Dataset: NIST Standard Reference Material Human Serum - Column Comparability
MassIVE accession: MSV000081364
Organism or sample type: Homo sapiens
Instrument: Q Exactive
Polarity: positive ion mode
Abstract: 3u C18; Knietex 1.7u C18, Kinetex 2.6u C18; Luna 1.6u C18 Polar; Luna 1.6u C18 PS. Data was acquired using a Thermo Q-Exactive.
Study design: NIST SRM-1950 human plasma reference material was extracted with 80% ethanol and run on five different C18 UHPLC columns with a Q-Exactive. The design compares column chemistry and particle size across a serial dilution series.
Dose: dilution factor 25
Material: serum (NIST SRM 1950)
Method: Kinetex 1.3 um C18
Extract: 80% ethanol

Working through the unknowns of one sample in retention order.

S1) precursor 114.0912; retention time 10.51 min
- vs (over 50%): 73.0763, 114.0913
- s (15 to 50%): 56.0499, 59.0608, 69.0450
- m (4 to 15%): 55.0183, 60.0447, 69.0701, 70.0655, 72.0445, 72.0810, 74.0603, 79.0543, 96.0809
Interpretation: Losses from the precursor: H2O to 96.0809, H2O + NH3 to 79.0543, C2H2O to 72.0810. Main product ions: 72.0810 C4H10N+, 70.0655 C4H8N+, 56.0499 C3H6N+. Likely formula C6H11NO ([M+H]+, ion C6H12NO+).

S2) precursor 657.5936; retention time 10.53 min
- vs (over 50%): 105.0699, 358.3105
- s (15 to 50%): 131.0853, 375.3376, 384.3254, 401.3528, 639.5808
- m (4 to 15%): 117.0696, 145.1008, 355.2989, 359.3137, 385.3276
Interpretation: Assigned ions: 401.3528 C26H45N2O+, 384.3254 C26H42NO+, 375.3376 C24H43N2O+, 358.3105 C24H40NO+, 131.0853 C10H11+, 105.0699 C8H9+. Ion formula probably C42H77N2O3+.

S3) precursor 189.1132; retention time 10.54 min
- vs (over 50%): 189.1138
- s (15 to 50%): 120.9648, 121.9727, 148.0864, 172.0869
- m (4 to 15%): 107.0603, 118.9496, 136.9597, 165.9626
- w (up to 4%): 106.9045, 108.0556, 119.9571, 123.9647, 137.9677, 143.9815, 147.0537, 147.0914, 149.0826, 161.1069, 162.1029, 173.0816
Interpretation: Losses from the precursor: NH3 to 172.0869. Ion formula probably C10H13N4+. Possibly formed in the source.

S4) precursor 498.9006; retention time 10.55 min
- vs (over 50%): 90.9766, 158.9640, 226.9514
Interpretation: Reads as salt cluster ion (C7H3O10F6Na6+).

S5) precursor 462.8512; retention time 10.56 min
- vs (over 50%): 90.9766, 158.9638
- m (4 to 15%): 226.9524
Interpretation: Reads as salt cluster ion (C4H8O10Cl2Na6K+).

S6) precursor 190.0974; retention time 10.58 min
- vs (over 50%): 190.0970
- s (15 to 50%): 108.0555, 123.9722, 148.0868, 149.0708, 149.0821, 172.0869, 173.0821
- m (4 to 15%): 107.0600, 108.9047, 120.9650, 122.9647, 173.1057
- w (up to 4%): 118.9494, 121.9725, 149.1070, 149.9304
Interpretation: Losses from the precursor: H2O to 172.0869, C2H2O to 148.0868. Fragment formulas: 172.0869 C10H10N3+, 149.0708 C8H9N2O+, 148.0868 C8H10N3+, 108.0555 C5H6N3+, 107.0600 C6H7N2+. Ion formula probably C10H12N3O+.

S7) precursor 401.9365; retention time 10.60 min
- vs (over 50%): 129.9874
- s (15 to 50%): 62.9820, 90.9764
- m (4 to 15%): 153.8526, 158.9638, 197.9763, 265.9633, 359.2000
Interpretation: Reads as inorganic or metal-containing ion.

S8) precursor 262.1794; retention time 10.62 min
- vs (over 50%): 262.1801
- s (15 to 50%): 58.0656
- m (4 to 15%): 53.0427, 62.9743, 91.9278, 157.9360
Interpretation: Ion formula probably C16H24NO2+.
Possible structures for C16H25NO3 [M+H-H2O]+ (probability): Axomadol, COc1cccc(C2(O)CC(O)CCC2CN(C)C)c1 0.30 | none of these 0.70
